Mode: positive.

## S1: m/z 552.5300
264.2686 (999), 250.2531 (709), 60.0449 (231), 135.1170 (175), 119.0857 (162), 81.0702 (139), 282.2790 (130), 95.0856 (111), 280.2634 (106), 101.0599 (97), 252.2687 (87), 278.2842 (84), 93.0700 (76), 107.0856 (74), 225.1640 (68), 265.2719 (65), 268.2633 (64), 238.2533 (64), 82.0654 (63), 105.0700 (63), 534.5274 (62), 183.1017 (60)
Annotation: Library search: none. Formula: undetermined. Low-mass fragments fit 135.1170 C10H15+, 119.0857 C9H11+, 107.0856 C8H11+, 105.0700 C8H9+, 95.0856 C7H11+, 93.0700 C7H9+, 82.0654 C5H8N+, 81.0702 C6H9+, 60.0449 C2H6NO+. Retention 380 s.

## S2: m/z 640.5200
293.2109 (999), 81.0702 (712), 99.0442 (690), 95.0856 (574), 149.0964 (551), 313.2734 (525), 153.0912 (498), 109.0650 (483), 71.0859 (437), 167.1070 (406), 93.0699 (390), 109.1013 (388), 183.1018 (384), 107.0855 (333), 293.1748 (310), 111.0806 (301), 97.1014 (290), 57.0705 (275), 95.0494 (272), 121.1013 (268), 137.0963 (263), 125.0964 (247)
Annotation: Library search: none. Formula: undetermined. Low-mass fragments fit 149.0964 C10H13O+, 109.1013 C8H13+, 107.0855 C8H11+, 97.1014 C7H13+, 95.0856 C7H11+, 95.0494 C6H7O+, 93.0699 C7H9+, 81.0702 C6H9+, 71.0859 C5H11+, 57.0705 C4H9+. Retention 380 s.

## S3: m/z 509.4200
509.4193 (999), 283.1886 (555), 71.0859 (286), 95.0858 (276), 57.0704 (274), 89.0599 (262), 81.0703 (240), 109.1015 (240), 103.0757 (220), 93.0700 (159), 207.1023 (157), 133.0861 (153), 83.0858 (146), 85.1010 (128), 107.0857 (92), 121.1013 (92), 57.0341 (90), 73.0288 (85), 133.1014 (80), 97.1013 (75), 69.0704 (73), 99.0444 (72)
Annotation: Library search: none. Formula: undetermined. Low-mass fragments fit 109.1015 C8H13+, 107.0857 C8H11+, 103.0757 C5H11O2+, 99.0444 C5H7O2+, 97.1013 C7H13+, 95.0858 C7H11+, 93.0700 C7H9+, 89.0599 C4H9O2+, 85.1010 C6H13+, 83.0858 C6H11+, 81.0703 C6H9+, 73.0288 C3H5O2+, 71.0859 C5H11+, 69.0704 C5H9+, 57.0704 C4H9+, 57.0341 C3H5O+. Retention 381 s.

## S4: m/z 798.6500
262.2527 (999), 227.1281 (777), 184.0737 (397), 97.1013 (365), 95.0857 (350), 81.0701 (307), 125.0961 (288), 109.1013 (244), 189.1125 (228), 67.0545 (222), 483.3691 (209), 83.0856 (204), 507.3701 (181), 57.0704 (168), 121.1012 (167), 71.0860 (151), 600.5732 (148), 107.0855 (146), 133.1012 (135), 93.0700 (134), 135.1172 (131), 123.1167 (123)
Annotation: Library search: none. Formula: undetermined. Low-mass fragments fit 135.1172 C10H15+, 123.1167 C9H15+, 109.1013 C8H13+, 107.0855 C8H11+, 97.1013 C7H13+, 95.0857 C7H11+, 93.0700 C7H9+, 83.0856 C6H11+, 81.0701 C6H9+, 71.0860 C5H11+, 67.0545 C5H7+, 57.0704 C4H9+. Retention 381 s.

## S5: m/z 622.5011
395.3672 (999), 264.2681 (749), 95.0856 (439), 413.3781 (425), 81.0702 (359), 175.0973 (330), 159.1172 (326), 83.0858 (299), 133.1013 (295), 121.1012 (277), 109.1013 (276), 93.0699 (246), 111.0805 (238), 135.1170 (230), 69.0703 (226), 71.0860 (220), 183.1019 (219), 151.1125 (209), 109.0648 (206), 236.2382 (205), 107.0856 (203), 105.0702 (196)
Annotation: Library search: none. Candidate ion formulas, none certain: C37H68NO6+ (91% of fragment height). Low-mass fragments fit 159.1172 C12H15+, 151.1125 C10H15O+, 135.1170 C10H15+, 109.1013 C8H13+, 107.0856 C8H11+, 105.0702 C8H9+, 95.0856 C7H11+, 93.0699 C7H9+, 83.0858 C6H11+, 81.0702 C6H9+, 71.0860 C5H11+, 69.0703 C5H9+. Retention 381 s.

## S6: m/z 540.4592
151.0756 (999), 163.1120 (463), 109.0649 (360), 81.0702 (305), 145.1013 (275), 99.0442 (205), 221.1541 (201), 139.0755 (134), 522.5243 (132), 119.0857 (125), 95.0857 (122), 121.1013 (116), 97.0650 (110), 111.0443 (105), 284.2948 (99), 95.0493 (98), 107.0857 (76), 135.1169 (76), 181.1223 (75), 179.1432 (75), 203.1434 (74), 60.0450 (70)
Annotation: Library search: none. Candidate ion formulas, none certain: C32H62NO5+ (96% of fragment height). Low-mass fragments fit 145.1013 C11H13+, 135.1169 C10H15+, 119.0857 C9H11+, 107.0857 C8H11+, 95.0857 C7H11+, 81.0702 C6H9+, 60.0450 C2H6NO+. Retention 382 s.

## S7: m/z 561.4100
561.4131 (999, C32H58NaO6+ precursor), 305.1725 (340, C16H26NaO4+), 277.1411 (122, C14H22NaO4+), 81.0701 (49, C6H9+), 283.2623 (48, C18H35O2+), 95.0856 (46, C7H11+), 109.1013 (23, C8H13+), 69.0704 (22, C5H9+), 249.1087 (20, C12H18NaO4+), 133.1013 (20), 151.1126 (19, C10H15O+), 97.1013 (18, C7H13+), 135.0804 (18, C9H11O+), 119.0858 (17, C9H11+), 93.0699 (15, C7H9+), 127.1121 (15, C8H15O+), 121.1012 (13), 275.1255 (13), 105.0695 (13), 277.1722 (13), 149.1322 (13), 410.3464 (12)
Annotation: Tentative composition C32H58NaO6+. This scan alone may not settle the call. Estimated probability 0.70. Retention 382 s.

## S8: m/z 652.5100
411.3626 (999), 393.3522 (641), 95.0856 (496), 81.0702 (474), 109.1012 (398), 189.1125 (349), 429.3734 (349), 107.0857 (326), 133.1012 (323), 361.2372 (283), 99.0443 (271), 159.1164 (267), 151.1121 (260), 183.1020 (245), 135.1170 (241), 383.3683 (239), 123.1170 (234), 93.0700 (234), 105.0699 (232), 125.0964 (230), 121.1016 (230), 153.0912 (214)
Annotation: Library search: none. Formula: undetermined. Low-mass fragments fit 159.1164 C12H15+, 151.1121 C10H15O+, 135.1170 C10H15+, 123.1170 C9H15+, 109.1012 C8H13+, 107.0857 C8H11+, 105.0699 C8H9+, 99.0443 C5H7O2+, 95.0856 C7H11+, 93.0700 C7H9+, 81.0702 C6H9+. Retention 383 s.

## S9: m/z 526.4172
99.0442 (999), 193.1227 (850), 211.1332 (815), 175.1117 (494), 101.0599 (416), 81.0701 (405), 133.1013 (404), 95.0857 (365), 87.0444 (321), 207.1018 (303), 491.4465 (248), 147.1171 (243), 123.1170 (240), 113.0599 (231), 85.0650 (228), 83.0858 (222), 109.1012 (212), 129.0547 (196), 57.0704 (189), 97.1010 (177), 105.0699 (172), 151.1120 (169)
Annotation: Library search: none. Formula: undetermined. Low-mass fragments fit 147.1171 C11H15+, 123.1170 C9H15+, 109.1012 C8H13+, 105.0699 C8H9+, 97.1010 C7H13+, 95.0857 C7H11+, 87.0444 C4H7O2+, 83.0858 C6H11+, 81.0701 C6H9+, 57.0704 C4H9+. Retention 383 s.

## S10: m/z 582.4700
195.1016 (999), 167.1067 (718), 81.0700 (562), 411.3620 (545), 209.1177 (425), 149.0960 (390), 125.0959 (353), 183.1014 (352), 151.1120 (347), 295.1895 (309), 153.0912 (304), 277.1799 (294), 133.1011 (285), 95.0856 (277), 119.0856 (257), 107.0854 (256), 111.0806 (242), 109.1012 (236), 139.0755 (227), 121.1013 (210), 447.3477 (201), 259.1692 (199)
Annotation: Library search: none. Candidate ion formulas, none certain: C34H64NO6+ (94% of fragment height). Low-mass fragments fit 119.0856 C9H11+, 109.1012 C8H13+, 107.0854 C8H11+, 95.0856 C7H11+, 81.0700 C6H9+. Retention 383 s.

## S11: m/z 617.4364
617.4386 (999, C35H62NaO7+ precursor), 333.1672 (560, C17H26NaO5+), 95.0856 (63, C7H11+), 59.0496 (60, C3H7O+), 85.1013 (54, C6H13+), 89.0597 (53), 87.0441 (53, C4H7O2+), 71.0858 (27, C5H11+), 109.1015 (21), 57.0704 (21), 81.0700 (20), 93.0701 (20), 361.2357 (20), 361.1976 (18), 149.0964 (15), 111.0803 (15), 121.0646 (15), 334.1717 (15), 135.1169 (14), 97.0649 (14), 447.3490 (14), 107.0855 (14)
Annotation: Tentative composition C35H62NaO7+. This scan alone may not settle the call. Estimated probability 0.73. Retention 384 s.

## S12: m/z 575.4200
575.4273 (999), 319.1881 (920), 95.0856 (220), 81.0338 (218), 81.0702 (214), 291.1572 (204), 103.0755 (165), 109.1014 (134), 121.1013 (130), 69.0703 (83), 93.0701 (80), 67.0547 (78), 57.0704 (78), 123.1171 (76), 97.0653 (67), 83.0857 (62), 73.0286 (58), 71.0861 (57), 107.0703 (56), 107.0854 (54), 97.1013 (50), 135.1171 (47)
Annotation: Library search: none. Formula: undetermined. Low-mass fragments fit 135.1171 C10H15+, 123.1171 C9H15+, 109.1014 C8H13+, 107.0854 C8H11+, 107.0703 C4H11O3+, 97.1013 C7H13+, 97.0653 C6H9O+, 95.0856 C7H11+, 93.0701 C7H9+, 83.0857 C6H11+, 81.0702 C6H9+, 81.0338 C5H5O+, 73.0286 C3H5O2+, 71.0861 C5H11+, 69.0703 C5H9+, 67.0547 C5H7+, 57.0704 C4H9+. Retention 384 s.

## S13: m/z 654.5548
103.0754 (999, C5H11O2+), 59.0497 (570, C3H7O+), 89.0599 (357), 147.1017 (291, C7H15O3+), 85.1014 (275, C6H13+), 71.0859 (259, C5H11+), 87.0442 (242, C4H7O2+), 57.0705 (237, C4H9+), 81.0702 (140, C6H9+), 95.0855 (134, C7H11+), 151.1118 (130, C10H15O+), 93.0701 (94, C7H9+), 447.3484 (91), 133.1014 (90), 183.1019 (89, C10H15O3+), 99.0441 (88, C5H7O2+), 119.0858 (75, C9H11+), 107.0858 (74, C8H11+), 109.1014 (72, C8H13+), 109.0650 (68, C7H9O+), 111.0806 (67, C7H11O+), 654.5488 (65, C35H76NO9+ precursor)
Annotation: C35H76NO9+; most likely C35H72O9 as [M+NH4]+. No structure assigned. This scan alone may not settle the call. Estimated probability 0.84. Retention 385 s.
Chance of each structure for C35H72O9 [M+NH4]+: CCCCCCCCCCCCCCCCCCOCCOCCOCCOCCOCCOCCOCCOCCOC: 0.30; not listed: 0.70

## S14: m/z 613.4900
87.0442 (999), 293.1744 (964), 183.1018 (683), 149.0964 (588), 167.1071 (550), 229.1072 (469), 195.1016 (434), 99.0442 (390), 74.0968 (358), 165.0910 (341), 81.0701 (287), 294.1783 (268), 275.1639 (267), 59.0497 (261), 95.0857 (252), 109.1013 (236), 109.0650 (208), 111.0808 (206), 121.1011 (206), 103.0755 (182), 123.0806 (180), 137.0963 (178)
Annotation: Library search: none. Formula: undetermined. Low-mass fragments fit 111.0808 C7H11O+, 109.1013 C8H13+, 95.0857 C7H11+, 87.0442 C4H7O2+, 81.0701 C6H9+, 74.0968 C4H12N+, 59.0497 C3H7O+. Retention 387 s.

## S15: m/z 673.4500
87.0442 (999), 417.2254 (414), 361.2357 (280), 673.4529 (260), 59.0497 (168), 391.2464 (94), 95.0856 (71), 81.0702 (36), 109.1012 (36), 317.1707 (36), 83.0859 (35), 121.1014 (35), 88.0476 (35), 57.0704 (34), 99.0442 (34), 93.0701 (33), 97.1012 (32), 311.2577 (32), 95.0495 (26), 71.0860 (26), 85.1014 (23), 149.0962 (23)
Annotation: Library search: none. Formula: undetermined. Low-mass fragments fit 95.0856 C7H11+, 87.0442 C4H7O2+, 59.0497 C3H7O+. Retention 387 s.

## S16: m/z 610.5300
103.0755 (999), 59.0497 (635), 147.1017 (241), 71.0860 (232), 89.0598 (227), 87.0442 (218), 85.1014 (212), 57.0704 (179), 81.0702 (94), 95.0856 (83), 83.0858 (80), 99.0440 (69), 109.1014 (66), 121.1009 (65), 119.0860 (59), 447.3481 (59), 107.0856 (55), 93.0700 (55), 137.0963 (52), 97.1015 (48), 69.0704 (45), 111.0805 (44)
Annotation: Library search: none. Candidate ion formulas, none certain: C39H68N3O2+ (90% of fragment height); C37H73NO3P+ (97% of fragment height). Low-mass fragments fit 119.0860 C9H11+, 109.1014 C8H13+, 107.0856 C8H11+, 95.0856 C7H11+, 93.0700 C7H9+, 89.0598 C4H9O2+, 87.0442 C4H7O2+, 85.1014 C6H13+, 83.0858 C6H11+, 81.0702 C6H9+, 71.0860 C5H11+, 59.0497 C3H7O+, 57.0704 C4H9+. Retention 387 s.

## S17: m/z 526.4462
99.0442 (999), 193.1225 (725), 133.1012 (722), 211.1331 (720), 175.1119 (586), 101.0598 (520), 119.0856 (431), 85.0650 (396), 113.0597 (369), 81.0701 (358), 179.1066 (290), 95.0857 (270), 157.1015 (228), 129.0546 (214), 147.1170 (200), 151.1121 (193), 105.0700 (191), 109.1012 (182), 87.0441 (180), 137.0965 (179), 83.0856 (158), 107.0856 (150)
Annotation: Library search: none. Candidate ion formulas, none certain: C31H60NO5+ (100% of fragment height). Assuming C31H60NO5+: fragment formulas: 211.1331 C12H19O3+, 193.1225 C12H17O2+, 179.1066 C11H15O2+, 175.1119 C12H15O+, 157.1015 C12H13+, 151.1121 C10H15O+, 147.1170 C11H15+, 137.0965 C9H13O+, 129.0546 C6H9O3+, 119.0856 C9H11+, 113.0597 C6H9O2+, 109.1012 C8H13+, 107.0856 C8H11+, 105.0700 C8H9+, 101.0598 C5H9O2+, 99.0442 C5H7O2+, 95.0857 C7H11+, 87.0441 C4H7O2+, 85.0650 C5H9O+, 83.0856 C6H11+, 81.0701 C6H9+. Retention 387 s.

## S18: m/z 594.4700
293.1746 (999, C17H25O4+), 183.1018 (789, C10H15O3+), 149.0962 (484, C10H13O+), 181.0861 (329, C10H13O3+), 165.0912 (313, C10H13O2+), 275.1639 (261, C17H23O3+), 121.1015 (239), 107.0856 (231, C8H11+), 93.0701 (218, C7H9+), 81.0702 (218, C6H9+), 95.0857 (209, C7H11+), 153.0910 (183, C9H13O2+), 109.1014 (181, C8H13+), 310.3081 (181), 233.1539 (161, C15H21O2+), 137.0962 (150, C9H13O+), 119.0858 (144, C9H11+), 101.0599 (138, C5H9O2+), 133.1015 (135), 123.0806 (131), 147.1169 (127, C11H15+), 167.1069 (123, C10H15O2+)
Annotation: Tentative composition C35H64NO6+. This scan alone may not settle the call. Estimated probability 0.65. Retention 388 s.

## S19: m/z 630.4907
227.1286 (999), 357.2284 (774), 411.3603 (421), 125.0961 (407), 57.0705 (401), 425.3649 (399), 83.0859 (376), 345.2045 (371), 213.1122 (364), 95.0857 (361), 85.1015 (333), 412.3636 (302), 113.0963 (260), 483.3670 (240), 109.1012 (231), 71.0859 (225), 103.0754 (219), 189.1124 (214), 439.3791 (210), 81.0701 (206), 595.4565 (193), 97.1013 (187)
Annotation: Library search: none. Candidate ion formulas, none certain: C35H68NO8+ (90% of fragment height). Losses from the precursor: H2O + NH3 to 595.4565. Low-mass fragments fit 109.1012 C8H13+, 97.1013 C7H13+, 95.0857 C7H11+, 85.1015 C6H13+, 83.0859 C6H11+, 81.0701 C6H9+, 71.0859 C5H11+, 57.0705 C4H9+. Retention 389 s.

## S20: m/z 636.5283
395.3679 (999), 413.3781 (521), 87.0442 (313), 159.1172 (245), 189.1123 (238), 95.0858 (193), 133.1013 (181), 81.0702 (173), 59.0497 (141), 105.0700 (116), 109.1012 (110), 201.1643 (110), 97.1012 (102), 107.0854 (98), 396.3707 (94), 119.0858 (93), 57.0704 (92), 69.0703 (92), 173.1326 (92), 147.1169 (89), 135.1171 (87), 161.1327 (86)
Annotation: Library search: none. Formula: undetermined. Low-mass fragments fit 173.1326 C13H17+, 161.1327 C12H17+, 159.1172 C12H15+, 147.1169 C11H15+, 135.1171 C10H15+, 119.0858 C9H11+, 109.1012 C8H13+, 107.0854 C8H11+, 105.0700 C8H9+, 97.1012 C7H13+, 95.0858 C7H11+, 87.0442 C4H7O2+, 81.0702 C6H9+, 69.0703 C5H9+, 59.0497 C3H7O+, 57.0704 C4H9+. Retention 389 s.

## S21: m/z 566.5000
103.0755 (999, C5H11O2+), 59.0497 (502, C3H7O+), 147.1017 (250, C7H15O3+), 87.0442 (199, C4H7O2+), 85.1014 (198, C6H13+), 89.0599 (195), 71.0859 (165, C5H11+), 57.0704 (150, C4H9+), 163.0968 (57, C7H15O4+), 83.0858 (50, C6H11+), 282.2790 (41, C18H36NO+), 121.0863 (40), 229.2167 (39), 97.1013 (38), 447.3482 (34), 81.0702 (30), 310.3107 (28), 77.0601 (25), 69.0702 (23), 119.0856 (21), 104.0788 (20)
Annotation: Tentative composition C31H68NO7+. Estimated probability 0.57. Retention 390 s.
Chance of each structure for C31H64O7 [M+NH4]+: CCCCCCCCCCCCCCCCCCOCCOCCOCCOCCOCCOCCOC: 0.28; not listed: 0.72

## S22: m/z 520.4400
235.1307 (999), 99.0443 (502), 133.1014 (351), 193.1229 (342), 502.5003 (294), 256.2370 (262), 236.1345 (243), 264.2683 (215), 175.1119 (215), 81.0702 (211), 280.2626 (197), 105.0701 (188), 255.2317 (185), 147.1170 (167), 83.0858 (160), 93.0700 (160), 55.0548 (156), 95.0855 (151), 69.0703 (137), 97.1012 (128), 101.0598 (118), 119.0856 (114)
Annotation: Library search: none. Formula: undetermined. Low-mass fragments fit 147.1170 C11H15+, 119.0856 C9H11+, 105.0701 C8H9+, 99.0443 C5H7O2+, 97.1012 C7H13+, 95.0855 C7H11+, 93.0700 C7H9+, 83.0858 C6H11+, 81.0702 C6H9+, 69.0703 C5H9+, 55.0548 C4H7+. Retention 390 s.

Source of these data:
Source: Homo sapiens
MS platform: Q Exactive
Study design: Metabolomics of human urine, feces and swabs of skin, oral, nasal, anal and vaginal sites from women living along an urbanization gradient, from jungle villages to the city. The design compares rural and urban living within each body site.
Run details: extract: ethanol-water (9:1); material: nasal cavity; clinical group: healthy; method: C18 positive ESI, Q Exactive
Data set: Amerindians UrbanizationGradient
MassIVE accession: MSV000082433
